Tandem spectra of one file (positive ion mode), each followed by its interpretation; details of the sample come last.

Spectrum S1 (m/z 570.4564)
strong (>30%): 57.071 [C4H9+] 71.086 [C5H11+] 89.060 [C4H9O2+] 133.086 [C6H13O3+]
medium (5-30%): 73.065 [C4H9O+] 85.102 [C6H13+] 87.044 [C4H7O2+]
weak (<5%): 69.070 [C5H9+] 83.086 90.063 97.101 117.091 [C6H13O2+] 134.089 177.112
Tentatively CCCCCCCCCCCCCOCCOCCOCCOCCOCCOCCOCCOCCO or a related isomer (C29H60O9, [M+NH4]+). Class: Organooxygen compounds. Confidence 0.54. Eluted at 366 s.
Possible structures for C29H60O9 [M+NH4]+ (probability): CCCCCCCCCCCCCOCCOCCOCCOCCOCCOCCOCCOCCO, p=54% | CC(C)CCCCCCCCCCOCCOCCOCCOCCOCCOCCOCCOCCO, p=5% | CCCCCCCCCCCC(C)OCCOCCOCCOCCOCCOCCOCCOCCO, p=4% | none of these, p=37%

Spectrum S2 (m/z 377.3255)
strong (>30%): 57.071 [C4H9+] 71.086 [C5H11+] 89.060 133.086
medium (5-30%): 85.102 [C6H13+] 151.096 [C6H15O4+] 195.123 [C8H19O5+]
weak (<5%): 72.090 74.097 90.063 91.887 107.070 [C4H11O3+] 134.089 177.112
Tentatively 2-[2-[2-(2-tridecoxyethoxy)ethoxy]ethoxy]ethanol, CCCCCCCCCCCCCOCCOCCOCCOCCO or a related isomer (C21H44O5, [M+H]+). Class: Organooxygen compounds. Confidence 0.58. Eluted at 368 s.
Possible structures for C21H44O5 [M+H]+ (probability): 2-[2-[2-(2-tridecoxyethoxy)ethoxy]ethoxy]ethanol, CCCCCCCCCCCCCOCCOCCOCCOCCO, p=58% | none of these, p=42%

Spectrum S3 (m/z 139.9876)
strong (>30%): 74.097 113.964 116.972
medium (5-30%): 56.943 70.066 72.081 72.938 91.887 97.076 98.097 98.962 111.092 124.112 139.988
Likely inorganic or metal-containing ion. This scan alone may not settle the call. Confidence 0.78. Eluted at 370 s.

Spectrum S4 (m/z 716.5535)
strong (>30%): 57.071 [C4H9+] 71.086 [C5H11+] 89.060 [C4H9O2+] 133.086 [C6H13O3+]
medium (5-30%): 85.102 [C6H13+] 87.044 [C4H7O2+] 91.886 91.889 103.039 [C4H7O3+] 134.089 219.106 378.750 462.491 471.902
Tentatively CCCCCCCCCCCCCCOCCOCCOCCOCCOCCOCCOCCOCCOCCOCCOCCO or a related isomer (C36H74O12, [M+NH4]+). Class: Organooxygen compounds. Confidence 0.53. Eluted at 366 s.
Possible structures for C36H74O12 [M+NH4]+ (probability): CCCCCCCCCCCCCCOCCOCCOCCOCCOCCOCCOCCOCCOCCOCCOCCO, p=53% | none of these, p=47%

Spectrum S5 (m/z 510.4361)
strong (>30%): 57.071 [C4H9+] 89.060 133.086
medium (5-30%): 71.086 [C5H11+] 85.102 [C6H13+] 90.063 185.948 225.127 344.255 386.652 411.311 416.781 468.350
weak (<5%): 392.764
Tentatively CCCCCCCCCCCCCCCOCCOCCOCCOCCOCCOCCO or a related isomer (C27H56O7, [M+NH4]+). Class: Organooxygen compounds. Confidence 0.62. Eluted at 361 s.
Possible structures for C27H56O7 [M+NH4]+ (probability): CCCCCCCCCCCCCCCOCCOCCOCCOCCOCCOCCO, p=62% | none of these, p=38%

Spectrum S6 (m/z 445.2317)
strong (>30%): 259.034 [C8H13NaO6P+] 315.096 [C12H21NaO6P+] 445.232 [C20H39NaO7P+ (precursor)]
medium (5-30%): 60.911 157.111 172.002 179.068 [C8H12NaO3+] 180.071 287.100 288.105 330.860 343.164 [C15H29NaO5P+] 371.160 [C16H29NaO6P+] 389.170 [C16H31NaO7P+]
[M+Na]+ of C20H39O7P; best candidate, uncertain: dibutyl 2-dibutoxyphosphorylbutanedioate, CCCCOC(=O)CC(C(=O)OCCCC)P(=O)(OCCCC)OCCCC. Class: Organic phosphonic acids and derivatives. Confidence 0.52. Eluted at 369 s.
Possible structures for C20H39O7P [M+Na]+ (probability): dibutyl 2-dibutoxyphosphorylbutanedioate, CCCCOC(=O)CC(C(=O)OCCCC)P(=O)(OCCCC)OCCCC, p=52% | CC(C)COC(=O)CC(C(=O)OCC(C)C)P(=O)(OCC(C)C)OCC(C)C (in silico), p=6% | none of these, p=42%

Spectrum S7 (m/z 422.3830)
strong (>30%): 89.060 180.989
medium (5-30%): 57.071 [C4H9+] 71.086 [C5H11+] 85.102 [C6H13+] 91.889 133.086 134.984 152.995 162.979 177.112 195.122 [C8H19O5+] 237.052 377.326 [C21H45O5+]
Ion formula C23H52NO5+; adduct and structure open. Confidence 0.94. Eluted at 370 s.

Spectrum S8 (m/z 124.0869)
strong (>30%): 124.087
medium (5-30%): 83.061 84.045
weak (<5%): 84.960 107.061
Best ion formula, uncertain: C6H10N3+. Eluted at 374 s.

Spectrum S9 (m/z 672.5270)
strong (>30%): 57.071 [C4H9+] 71.086 [C5H11+] 85.102 [C6H13+] 89.060 [C4H9O2+]
medium (5-30%): 69.070 [C5H9+] 73.065 [C4H9O+] 87.044 [C4H7O2+] 103.039 [C4H7O3+] 133.086 [C6H13O3+] 514.550
weak (<5%): 415.721 490.231 510.931 566.353
Tentatively CCCCCCCCCCCCCCOCCOCCOCCOCCOCCOCCOCCOCCOCCOCCO or a related isomer (C34H70O11, [M+NH4]+). Confidence 0.57. Eluted at 365 s.
Possible structures for C34H70O11 [M+NH4]+ (probability): CCCCCCCCCCCCCCOCCOCCOCCOCCOCCOCCOCCOCCOCCOCCO, p=57% | none of these, p=43%

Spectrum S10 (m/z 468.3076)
strong (>30%): 180.989 [C4H6O6P+]
medium (5-30%): 134.984 [C3H4O4P+] 152.994 [C3H6O5P+] 162.979 [C4H4O5P+] 237.052 [C8H14O6P+]
weak (<5%): 181.993 293.114 311.125
Best ion formula, uncertain: C22H47NO7P+. Confidence 0.64. Eluted at 369 s.

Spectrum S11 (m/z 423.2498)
strong (>30%): 180.989 [C4H6O6P+]
medium (5-30%): 134.984 [C3H4O4P+] 152.994 [C3H6O5P+] 162.979 [C4H4O5P+]
weak (<5%): 57.071 181.993 237.052 [C8H14O6P+]
[M+H]+ of C20H39O7P; best candidate, uncertain: dibutyl 2-dibutoxyphosphorylbutanedioate, CCCCOC(=O)CC(C(=O)OCCCC)P(=O)(OCCCC)OCCCC. Class: Organic phosphonic acids and derivatives. Confidence 0.64. Eluted at 369 s.
Possible structures for C20H39O7P [M+H]+ (probability): dibutyl 2-dibutoxyphosphorylbutanedioate, CCCCOC(=O)CC(C(=O)OCCCC)P(=O)(OCCCC)OCCCC, p=64% | none of these, p=36%

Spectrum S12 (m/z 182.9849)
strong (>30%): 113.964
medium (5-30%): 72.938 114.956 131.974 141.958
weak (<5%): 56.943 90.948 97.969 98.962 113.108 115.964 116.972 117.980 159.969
Likely inorganic or metal-containing ion. Confidence 0.80. Eluted at 371 s.

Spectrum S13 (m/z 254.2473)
strong (>30%): 55.055 [C4H7+] 57.071 [C4H9+] 69.070 [C5H9+] 81.070 [C6H9+] 83.086 [C6H11+] 95.086 [C7H11+] 97.102 [C7H13+] 109.101 [C8H13+] 121.101 [C9H13+] 135.117 [C10H15+] 219.210 [C16H27+] 254.247 [C16H32NO+ (precursor)]
medium (5-30%): 149.132 237.221 [C16H29O+]
Ion C16H32NO+, likely [M+H]+ of C16H31NO; structure open. Class: Fatty Acyls. Confidence 0.75. Eluted at 359 s.

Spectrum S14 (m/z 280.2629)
strong (>30%): 55.055 [C4H7+] 67.055 [C5H7+] 69.070 [C5H9+] 81.070 [C6H9+] 83.086 [C6H11+] 95.086 [C7H11+] 97.101 [C7H13+] 109.101 [C8H13+] 245.226 [C18H29+] 263.237 [C18H31O+]
medium (5-30%): 57.071 [C4H9+] 121.101 [C9H13+] 123.117 [C9H15+] 133.101 [C10H13+]
A weak lead: FA 18:2 amide, C18H33NO, [M+H]+. Confidence 0.66. Eluted at 371 s.

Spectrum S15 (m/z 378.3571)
strong (>30%): 57.071 [C4H9+] 89.060
medium (5-30%): 71.086 [C5H11+] 72.089 85.102 [C6H13+] 86.105 90.063 133.086 134.089 151.096 [C6H15O4+] 195.122
weak (<5%): 58.074 91.889 333.300 [C19H41O4+]
Tentatively 2-[2-(2-pentadecoxyethoxy)ethoxy]ethanol, CCCCCCCCCCCCCCCOCCOCCOCCO or a related isomer (C21H44O4, [M+NH4]+). Class: Organooxygen compounds. Confidence 0.51. Eluted at 372 s.
Possible structures for C21H44O4 [M+NH4]+ (probability): 2-[2-(2-pentadecoxyethoxy)ethoxy]ethanol, CCCCCCCCCCCCCCCOCCOCCOCCO, p=51% | none of these, p=49%

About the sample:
Sample origin: Homo sapiens
Mass spectrometer: Q Exactive
Study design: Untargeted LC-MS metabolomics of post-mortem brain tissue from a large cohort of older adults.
Material: brain tissue
Project: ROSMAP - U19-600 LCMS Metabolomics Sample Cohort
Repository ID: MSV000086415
